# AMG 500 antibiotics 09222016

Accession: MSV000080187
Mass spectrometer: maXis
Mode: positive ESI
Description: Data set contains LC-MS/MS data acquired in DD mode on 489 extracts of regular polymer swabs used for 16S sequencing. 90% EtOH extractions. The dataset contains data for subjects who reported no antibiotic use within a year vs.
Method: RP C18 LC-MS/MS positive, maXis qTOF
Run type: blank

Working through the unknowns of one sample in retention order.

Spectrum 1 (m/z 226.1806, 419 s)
+++ (above 50% of base peak):
95.087, 226.181 [C13H24NO2+ (precursor)], 173.133 [C13H17+ (2 H2O + NH3 lost)], 81.071 [C6H9+ (C7H15NO2 lost)], 209.153 [C13H21O2+ (NH3 lost)], 208.168 [C13H22NO+ (H2O lost)], 221.149
++ (15-50%):
163.153, 107.086 [C8H11+ (C5H13NO2 lost)], 111.080 [C7H11O+ (C6H13NO lost)], 93.070 [C7H9+ (C6H15NO2 lost)], 114.089, 210.161, 83.086 [C6H11+ (C7H13NO2 lost)], 121.101 [C9H13+ (C4H11NO2 lost)], 109.103, 193.164, 111.121
+ (below 15%):
125.072, 203.139, 105.066, 131.091
Annotation?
Composition C13H24NO2+; not identified further. Estimated probability 0.99.

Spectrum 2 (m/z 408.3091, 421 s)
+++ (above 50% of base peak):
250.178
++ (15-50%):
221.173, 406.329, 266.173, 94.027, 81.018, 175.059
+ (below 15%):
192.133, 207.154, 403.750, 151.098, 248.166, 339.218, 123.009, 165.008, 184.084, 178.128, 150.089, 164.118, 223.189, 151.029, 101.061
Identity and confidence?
By mass alone: 164.118 C9H14N3+. No formula scored well. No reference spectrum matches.

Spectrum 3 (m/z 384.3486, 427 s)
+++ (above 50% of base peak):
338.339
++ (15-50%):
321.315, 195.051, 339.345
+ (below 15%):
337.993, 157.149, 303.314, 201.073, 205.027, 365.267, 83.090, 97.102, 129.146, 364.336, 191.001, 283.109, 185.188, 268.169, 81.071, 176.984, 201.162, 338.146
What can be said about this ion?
Composition C23H46NO3+; not identified further.

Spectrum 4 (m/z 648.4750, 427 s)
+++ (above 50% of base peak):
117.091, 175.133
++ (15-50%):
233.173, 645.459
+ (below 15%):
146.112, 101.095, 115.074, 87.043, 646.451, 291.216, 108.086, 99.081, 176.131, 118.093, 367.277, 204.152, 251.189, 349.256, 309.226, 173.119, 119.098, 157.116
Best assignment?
By mass alone: 99.081 C6H11O+, 87.043 C4H7O2+. No formula scored well. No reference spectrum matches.

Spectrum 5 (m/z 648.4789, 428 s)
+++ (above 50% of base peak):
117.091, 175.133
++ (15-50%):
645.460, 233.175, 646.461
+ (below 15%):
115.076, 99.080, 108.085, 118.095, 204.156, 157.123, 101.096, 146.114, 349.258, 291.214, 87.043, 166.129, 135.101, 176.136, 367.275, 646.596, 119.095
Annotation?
By mass alone: 157.123 C9H17O2+, 115.076 C6H11O2+. No formula scored well. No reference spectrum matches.

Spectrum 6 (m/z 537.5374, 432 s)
+++ (above 50% of base peak):
282.279 [C18H36NO+]
++ (15-50%):
299.308, 537.536 [C34H69N2O2+ (precursor)], 281.300, 535.314, 283.281
+ (below 15%):
264.201, 283.312 [C18H39N2+], 173.077, 254.138, 300.309, 535.371, 360.282, 107.071, 121.102 [C9H13+], 177.057, 167.029, 427.294, 519.534, 95.086, 268.006, 496.408
Best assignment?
Ion formula probably C34H69N2O2+. Estimated probability 0.58.
Chance of each structure for C34H68N2O2 [M+H]+: 0.20 N-[2-(hexadecanoylamino)ethyl]hexadecanamide, CCCCCCCCCCCCCCCC(=O)NCCNC(=O)CCCCCCCCCCCCCCC; 0.03 2-hexyl-N-[2-(2-hexyldecanoylamino)ethyl]decanamide, CCCCCCCCC(CCCCCC)C(=O)NCCNC(=O)C(CCCCCC)CCCCCCCC; 0.77 not listed

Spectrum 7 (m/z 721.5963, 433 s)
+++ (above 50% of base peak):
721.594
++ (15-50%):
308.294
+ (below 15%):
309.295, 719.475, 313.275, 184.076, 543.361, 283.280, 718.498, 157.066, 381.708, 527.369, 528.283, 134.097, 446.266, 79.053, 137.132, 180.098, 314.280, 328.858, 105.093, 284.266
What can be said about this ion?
By mass alone: 137.132 C10H17+, 134.097 C9H12N+. No formula scored well. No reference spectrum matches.

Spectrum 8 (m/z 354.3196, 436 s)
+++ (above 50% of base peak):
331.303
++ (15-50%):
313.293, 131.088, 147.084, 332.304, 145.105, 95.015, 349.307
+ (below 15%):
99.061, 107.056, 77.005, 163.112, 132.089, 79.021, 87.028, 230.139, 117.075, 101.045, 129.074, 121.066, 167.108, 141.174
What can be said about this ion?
No formula scored well. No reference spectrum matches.

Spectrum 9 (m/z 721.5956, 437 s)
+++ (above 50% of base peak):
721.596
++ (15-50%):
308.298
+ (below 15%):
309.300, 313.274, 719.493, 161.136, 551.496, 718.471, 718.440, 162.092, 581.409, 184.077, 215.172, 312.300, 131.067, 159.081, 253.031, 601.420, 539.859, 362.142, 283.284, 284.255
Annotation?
No formula scored well. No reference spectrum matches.

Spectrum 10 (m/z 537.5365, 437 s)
+++ (above 50% of base peak):
282.279 [C18H36NO+]
++ (15-50%):
537.536 [C34H69N2O2+ (precursor)], 299.304 [C18H39N2O+], 283.283, 281.296 [C18H37N2+]
+ (below 15%):
535.323, 300.314, 284.291, 330.098, 89.057, 277.221, 288.849, 313.773, 271.279, 478.359, 159.051, 189.061, 309.336, 368.795, 408.331, 496.335
Best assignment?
Ion formula probably C34H69N2O2+. The call may need more than this one scan. Estimated probability 0.57.
Chance of each structure for C34H68N2O2 [M+H]+: 0.36 N-[2-(hexadecanoylamino)ethyl]hexadecanamide, CCCCCCCCCCCCCCCC(=O)NCCNC(=O)CCCCCCCCCCCCCCC; 0.64 not listed

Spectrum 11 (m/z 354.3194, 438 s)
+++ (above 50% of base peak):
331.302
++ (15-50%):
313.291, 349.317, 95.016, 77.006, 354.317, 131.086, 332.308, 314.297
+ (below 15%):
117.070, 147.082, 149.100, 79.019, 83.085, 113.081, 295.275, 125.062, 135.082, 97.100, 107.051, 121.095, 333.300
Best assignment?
By mass alone: 131.086 C10H11+, 117.070 C9H9+, 97.100 C7H13+, 83.085 C6H11+. No formula scored well. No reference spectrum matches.

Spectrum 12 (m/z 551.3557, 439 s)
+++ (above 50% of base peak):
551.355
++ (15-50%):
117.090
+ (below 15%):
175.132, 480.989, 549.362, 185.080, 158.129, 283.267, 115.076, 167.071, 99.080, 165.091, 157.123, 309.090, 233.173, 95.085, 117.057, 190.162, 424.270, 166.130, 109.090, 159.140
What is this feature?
By mass alone: 157.123 C9H17O2+, 115.076 C6H11O2+, 95.085 C7H11+. No formula scored well. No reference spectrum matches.

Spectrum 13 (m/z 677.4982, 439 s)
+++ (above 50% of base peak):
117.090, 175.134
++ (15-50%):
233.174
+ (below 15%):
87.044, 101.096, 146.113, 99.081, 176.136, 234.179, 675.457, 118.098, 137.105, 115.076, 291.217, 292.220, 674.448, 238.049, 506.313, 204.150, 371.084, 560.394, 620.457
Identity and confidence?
By mass alone: 118.098 C4H12N3O+, 115.076 C6H11O2+, 99.081 C6H11O+, 87.044 C4H7O2+. No formula scored well. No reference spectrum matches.

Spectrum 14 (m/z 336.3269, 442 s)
+++ (above 50% of base peak):
319.300 [C22H39O+ (NH3 lost)], 336.328 [C22H42NO+ (precursor)]
++ (15-50%):
83.085 [C6H11+], 301.289 [C22H37+ (H2O + NH3 lost)], 81.070 [C6H9+], 95.086 [C7H11+], 123.119, 109.100, 111.116, 137.133 [C10H17+ (C12H25NO lost)], 121.102 [C9H13+], 97.101 [C7H13+]
+ (below 15%):
320.305, 135.117 [C10H15+], 100.075 [C5H10NO+], 128.106, 198.184 [C12H24NO+ (C10H18 lost)], 97.062, 156.138 [C9H18NO+ (C13H24 lost)], 161.136, 93.069 [C7H9+], 142.120
Best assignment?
A weak lead: FA 22:2 amide, C22H41NO, [M+H]+. Estimated probability 0.71.

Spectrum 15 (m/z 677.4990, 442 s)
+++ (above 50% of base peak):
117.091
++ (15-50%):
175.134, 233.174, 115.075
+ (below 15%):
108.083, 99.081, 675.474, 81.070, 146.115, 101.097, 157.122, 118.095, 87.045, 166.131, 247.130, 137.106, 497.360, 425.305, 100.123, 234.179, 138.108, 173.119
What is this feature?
By mass alone: 101.097 C6H13O+, 99.081 C6H11O+, 87.045 C4H7O2+, 81.070 C6H9+. No formula scored well. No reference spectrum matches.

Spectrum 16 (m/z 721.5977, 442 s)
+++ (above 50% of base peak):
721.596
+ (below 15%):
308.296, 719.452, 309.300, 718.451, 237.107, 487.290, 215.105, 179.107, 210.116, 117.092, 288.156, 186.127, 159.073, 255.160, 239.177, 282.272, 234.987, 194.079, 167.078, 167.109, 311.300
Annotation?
By mass alone: 117.092 C6H13O2+. No formula scored well. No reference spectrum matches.

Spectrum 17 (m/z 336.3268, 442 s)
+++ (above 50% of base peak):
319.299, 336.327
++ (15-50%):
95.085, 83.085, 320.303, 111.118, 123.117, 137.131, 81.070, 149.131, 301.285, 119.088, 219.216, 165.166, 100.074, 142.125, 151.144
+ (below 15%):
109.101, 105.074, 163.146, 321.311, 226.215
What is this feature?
A weak lead: FA 22:2 amide, C22H41NO, [M+H]+.

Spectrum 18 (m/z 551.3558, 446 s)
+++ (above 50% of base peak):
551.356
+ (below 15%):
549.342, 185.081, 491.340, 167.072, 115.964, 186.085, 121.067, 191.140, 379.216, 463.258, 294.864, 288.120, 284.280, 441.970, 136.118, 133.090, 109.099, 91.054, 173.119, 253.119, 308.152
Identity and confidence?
By mass alone: 91.054 C7H7+. No formula scored well. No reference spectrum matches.

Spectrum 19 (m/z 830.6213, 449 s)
+++ (above 50% of base peak):
311.295 [C20H39O2+]
++ (15-50%):
830.620 [C42H88NO14+ (precursor)], 312.298
+ (below 15%):
813.595 [C42H85O14+ (NH3 lost)], 177.113 [C8H17O4+], 133.086 [C6H13O3+], 89.060 [C4H9O2+], 814.606, 313.299, 443.371, 551.311
What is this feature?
Tentatively CCCCCCCCCCCCCCCCCC(=O)OCCOCCOCCOCCOCCOCCOCCOCCOCCOCCOCCOCCO or a related isomer (C42H84O14, [M+NH4]+). Class: Fatty Acyls. Estimated probability 0.52.
Chance of each structure for C42H84O14 [M+NH4]+: 0.41 CCCCCCCCCCCCCCCCCC(=O)OCCOCCOCCOCCOCCOCCOCCOCCOCCOCCOCCOCCO; 0.59 not listed

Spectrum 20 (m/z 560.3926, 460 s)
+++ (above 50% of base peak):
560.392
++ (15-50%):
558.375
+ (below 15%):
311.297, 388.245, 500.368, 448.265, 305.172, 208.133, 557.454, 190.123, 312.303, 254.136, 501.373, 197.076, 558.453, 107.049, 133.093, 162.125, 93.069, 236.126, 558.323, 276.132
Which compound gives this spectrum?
By mass alone: 107.049 C7H7O+, 93.069 C7H9+. No formula scored well. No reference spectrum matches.

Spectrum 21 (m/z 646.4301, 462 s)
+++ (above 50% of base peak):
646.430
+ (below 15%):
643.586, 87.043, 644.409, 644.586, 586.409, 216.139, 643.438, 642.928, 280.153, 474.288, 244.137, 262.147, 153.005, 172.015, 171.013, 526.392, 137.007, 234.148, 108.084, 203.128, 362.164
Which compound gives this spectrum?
Losses from the precursor: C2H4O2 to 586.409. By mass alone: 87.043 C4H7O2+. No formula scored well. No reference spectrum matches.

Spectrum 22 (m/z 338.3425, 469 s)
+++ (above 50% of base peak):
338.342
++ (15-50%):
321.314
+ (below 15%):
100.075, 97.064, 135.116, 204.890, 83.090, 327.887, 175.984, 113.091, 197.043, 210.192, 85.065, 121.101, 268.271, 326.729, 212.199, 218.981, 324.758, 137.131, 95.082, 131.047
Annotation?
Ion C22H44NO+, likely [M+H]+ of C22H43NO; structure open.
